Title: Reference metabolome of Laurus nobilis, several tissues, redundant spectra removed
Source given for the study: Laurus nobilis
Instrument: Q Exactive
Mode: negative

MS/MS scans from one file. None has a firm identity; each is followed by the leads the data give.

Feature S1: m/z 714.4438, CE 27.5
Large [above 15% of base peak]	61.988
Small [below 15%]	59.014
Ion formula probably C37H64NO12-. Estimated probability 0.81.
Fragment ions: 59.014 = C2H3O2-

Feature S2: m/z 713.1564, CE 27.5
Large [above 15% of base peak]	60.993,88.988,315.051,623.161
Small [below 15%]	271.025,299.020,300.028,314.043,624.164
Ion formula probably C30H33O20-. Estimated probability 0.59.
Fragment ions: 60.993 = CHO3- | 88.988 = C2HO4- | 623.161 = C28H31O16- (loss of C2H2O4)

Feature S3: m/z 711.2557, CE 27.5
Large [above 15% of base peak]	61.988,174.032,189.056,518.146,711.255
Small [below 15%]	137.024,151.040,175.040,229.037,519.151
No annotation.

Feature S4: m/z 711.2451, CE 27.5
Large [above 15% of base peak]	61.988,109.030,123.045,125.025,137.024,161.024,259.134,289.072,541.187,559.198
Small ions: 137.024 C7H5O3-, 125.025 C6H5O3-, 123.045 C7H7O2-, 109.030 C6H5O2-. Commonly read as 137.024 (hydroxybenzoate), though other structures fit.

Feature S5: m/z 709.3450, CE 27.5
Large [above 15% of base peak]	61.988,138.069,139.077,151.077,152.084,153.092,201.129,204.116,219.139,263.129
Ion formula probably C36H53O14-. Estimated probability 0.59.
Fragment ions: 138.069 = C8H10O2-• | 139.077 = C8H11O2- | 151.077 = C9H11O2- | 152.084 = C9H12O2-• | 153.092 = C9H13O2- | 201.129 = C14H17O- | 204.116 = C13H16O2-• | 219.139 = C14H19O2- | 263.129 = C15H19O4-

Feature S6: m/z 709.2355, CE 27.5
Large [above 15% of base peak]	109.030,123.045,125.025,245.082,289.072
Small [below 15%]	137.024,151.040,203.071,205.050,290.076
Small ions: 137.024 C7H5O3-, 125.025 C6H5O3-, 123.045 C7H7O2-, 109.030 C6H5O2-.

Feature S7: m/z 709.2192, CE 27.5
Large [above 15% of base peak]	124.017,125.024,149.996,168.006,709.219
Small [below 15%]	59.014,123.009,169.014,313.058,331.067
Ranked ion formulas (unconfirmed): C29H41O20- 0.85. The first would be C29H42O20 as [M-H]-. Under C29H41O20-: fragment formulas: 313.058 C13H13O9-, 169.014 C7H5O5-, 125.024 C6H5O3-, 59.014 C2H3O2-.

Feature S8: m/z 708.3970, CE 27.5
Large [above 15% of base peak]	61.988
Ion formula probably C37H58NO12-. Estimated probability 0.81.

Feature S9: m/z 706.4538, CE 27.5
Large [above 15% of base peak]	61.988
Ion formula probably C39H64NO10-. Estimated probability 0.51.

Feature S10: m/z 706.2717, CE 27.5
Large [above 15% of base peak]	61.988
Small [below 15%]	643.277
Ranked ion formulas (unconfirmed): C34H44NO15- 0.77.

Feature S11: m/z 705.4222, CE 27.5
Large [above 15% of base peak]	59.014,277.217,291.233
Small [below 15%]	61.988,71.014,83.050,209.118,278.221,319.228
Small ions: 83.050 C5H7O-, 59.014 C2H3O2-.

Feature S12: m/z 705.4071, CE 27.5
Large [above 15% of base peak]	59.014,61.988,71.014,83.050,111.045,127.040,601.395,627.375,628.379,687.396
Precursor loses H2O to 687.396. Small ions: 127.040 C6H7O3-, 111.045 C6H7O2-, 83.050 C5H7O-, 71.014 C3H3O2-, 59.014 C2H3O2-.

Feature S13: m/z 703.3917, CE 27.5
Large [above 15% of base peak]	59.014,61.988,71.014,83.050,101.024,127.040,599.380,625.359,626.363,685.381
Ion formula probably C35H59O14-. Estimated probability 0.63.
Fragment ions: 59.014 = C2H3O2- | 71.014 = C3H3O2- | 83.050 = C5H7O- | 101.024 = C4H5O3- | 127.040 = C6H7O3- | 625.359 = C33H53O11- (loss of C2H6O3) | 685.381 = C35H57O13- (loss of H2O)

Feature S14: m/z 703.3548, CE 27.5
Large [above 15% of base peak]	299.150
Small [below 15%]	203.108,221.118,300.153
Unknown.

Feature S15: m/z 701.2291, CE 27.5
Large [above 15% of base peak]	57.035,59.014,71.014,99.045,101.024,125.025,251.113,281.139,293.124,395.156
Ranked ion formulas (unconfirmed): C25H42N4O17P- 0.61. Under C25H42N4O17P-: fragment formulas: 395.156 C10H28N4O10P-, 251.113 C10H19O7-, 125.025 C6H5O3-, 101.024 C4H5O3-, 99.045 C5H7O2-, 71.014 C3H3O2-, 59.014 C2H3O2-, 57.035 C3H5O-.

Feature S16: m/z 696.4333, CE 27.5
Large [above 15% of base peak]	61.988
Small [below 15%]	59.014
Ion formula probably C37H62NO11-. Class: Steroids and steroid derivatives. Estimated probability 0.60.
Fragment ions: 59.014 = C2H3O2-

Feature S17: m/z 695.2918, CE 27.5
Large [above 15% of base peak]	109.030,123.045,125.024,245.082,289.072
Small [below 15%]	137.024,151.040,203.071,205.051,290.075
Small ions: 137.024 C7H5O3-, 125.024 C6H5O3-, 123.045 C7H7O2-, 109.030 C6H5O2-.

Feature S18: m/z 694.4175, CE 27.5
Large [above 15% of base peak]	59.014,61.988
Ion formula probably C37H60NO11-. Estimated probability 0.83.
Fragment ions: 59.014 = C2H3O2-

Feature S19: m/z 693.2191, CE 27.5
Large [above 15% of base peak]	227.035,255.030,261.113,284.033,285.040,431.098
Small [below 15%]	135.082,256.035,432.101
Small ions: 135.082 C9H11O-. Ranked ion formulas (unconfirmed): C28H41N2O16S- 0.44.

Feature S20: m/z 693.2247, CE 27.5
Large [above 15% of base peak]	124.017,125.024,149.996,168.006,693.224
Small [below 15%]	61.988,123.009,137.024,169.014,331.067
Small ions: 125.024 C6H5O3-.

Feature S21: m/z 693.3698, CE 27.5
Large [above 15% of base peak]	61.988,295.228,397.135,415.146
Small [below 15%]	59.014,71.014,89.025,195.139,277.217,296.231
Ion formula probably C33H57O15-. Estimated probability 0.86.
Fragment ions: 59.014 = C2H3O2- | 71.014 = C3H3O2- | 89.025 = C3H5O3- | 195.139 = C12H19O2- | 277.217 = C18H29O2- | 295.228 = C18H31O3- | 397.135 = C15H25O12- | 415.146 = C15H27O13-

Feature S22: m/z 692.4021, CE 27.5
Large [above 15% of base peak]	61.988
Ion formula probably C37H58NO11-. Class: Steroids and steroid derivatives. Estimated probability 0.83.

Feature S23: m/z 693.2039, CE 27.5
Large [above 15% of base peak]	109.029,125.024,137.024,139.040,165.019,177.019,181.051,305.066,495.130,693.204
Ion formula probably C32H37O17-. Estimated probability 0.83.
Fragment ions: 109.029 = C6H5O2- | 125.024 = C6H5O3- | 137.024 = C7H5O3- | 139.040 = C7H7O3- | 165.019 = C8H5O4- | 177.019 = C9H5O4- | 181.051 = C9H9O4- | 305.066 = C15H13O7- | 495.130 = C26H23O10- | 693.204 = precursor

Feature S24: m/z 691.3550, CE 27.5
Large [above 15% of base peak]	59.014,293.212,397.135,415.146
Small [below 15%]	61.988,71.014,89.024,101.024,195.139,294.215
Ion formula probably C33H55O15-. Estimated probability 0.80.
Fragment ions: 59.014 = C2H3O2- | 71.014 = C3H3O2- | 89.024 = C3H5O3- | 101.024 = C4H5O3- | 195.139 = C12H19O2- | 293.212 = C18H29O3- | 397.135 = C15H25O12- | 415.146 = C15H27O13-

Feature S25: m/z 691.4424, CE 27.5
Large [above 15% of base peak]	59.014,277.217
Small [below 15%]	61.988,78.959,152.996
Ion formula probably C39H63O10-. Estimated probability 0.82.
Fragment ions: 59.014 = C2H3O2- | 277.217 = C18H29O2-

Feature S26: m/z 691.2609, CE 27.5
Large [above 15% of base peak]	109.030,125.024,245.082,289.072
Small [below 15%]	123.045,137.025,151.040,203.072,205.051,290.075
Small ions: 151.040 C8H7O3-, 137.025 C7H5O3-, 125.024 C6H5O3-, 123.045 C7H7O2-, 109.030 C6H5O2-.

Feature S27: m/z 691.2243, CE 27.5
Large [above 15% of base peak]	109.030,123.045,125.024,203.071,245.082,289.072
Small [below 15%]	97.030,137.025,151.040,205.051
Small ions: 137.025 C7H5O3-, 125.024 C6H5O3-, 123.045 C7H7O2-, 109.030 C6H5O2-, 97.030 C5H5O2-.

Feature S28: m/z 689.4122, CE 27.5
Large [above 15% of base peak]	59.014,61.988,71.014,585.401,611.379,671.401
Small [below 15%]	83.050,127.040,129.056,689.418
Ion formula probably C35H61O13-. Estimated probability 0.63.
Fragment ions: 59.014 = C2H3O2- | 71.014 = C3H3O2- | 83.050 = C5H7O- | 127.040 = C6H7O3- | 129.056 = C6H9O3- | 585.401 = C32H57O9- | 671.401 = C35H59O12- (loss of H2O) | 689.418 = precursor

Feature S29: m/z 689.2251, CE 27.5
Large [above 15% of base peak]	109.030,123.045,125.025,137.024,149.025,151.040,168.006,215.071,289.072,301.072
Small ions: 151.040 C8H7O3-, 137.024 C7H5O3-, 125.025 C6H5O3-, 123.045 C7H7O2-, 109.030 C6H5O2-. Commonly read as 137.024 (hydroxybenzoate), though other structures fit.

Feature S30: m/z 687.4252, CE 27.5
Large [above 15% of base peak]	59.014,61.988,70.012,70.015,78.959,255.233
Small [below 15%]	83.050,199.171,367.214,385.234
Small ions: 83.050 C5H7O-, 59.014 C2H3O2-.

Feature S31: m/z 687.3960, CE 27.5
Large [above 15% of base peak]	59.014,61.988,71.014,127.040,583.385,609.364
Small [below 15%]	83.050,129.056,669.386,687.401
Ion formula probably C35H59O13-. Estimated probability 0.61.
Fragment ions: 59.014 = C2H3O2- | 71.014 = C3H3O2- | 83.050 = C5H7O- | 127.040 = C6H7O3- | 129.056 = C6H9O3- | 583.385 = C32H55O9- | 669.386 = C35H57O12- (loss of H2O) | 687.401 = precursor

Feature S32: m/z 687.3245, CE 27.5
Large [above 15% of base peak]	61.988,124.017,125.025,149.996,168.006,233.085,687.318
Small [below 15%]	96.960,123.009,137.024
Small ions: 137.024 C7H5O3-, 125.025 C6H5O3-. Commonly read as 137.024 (hydroxybenzoate), though other structures fit.

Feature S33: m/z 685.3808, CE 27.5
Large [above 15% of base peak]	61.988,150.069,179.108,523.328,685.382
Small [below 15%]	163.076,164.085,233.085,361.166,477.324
Precursor loses C6H10O5 to 523.328.

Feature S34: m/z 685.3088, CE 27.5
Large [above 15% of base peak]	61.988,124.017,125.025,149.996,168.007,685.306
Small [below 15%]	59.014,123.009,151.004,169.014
Small ions: 125.025 C6H5O3-, 59.014 C2H3O2-.
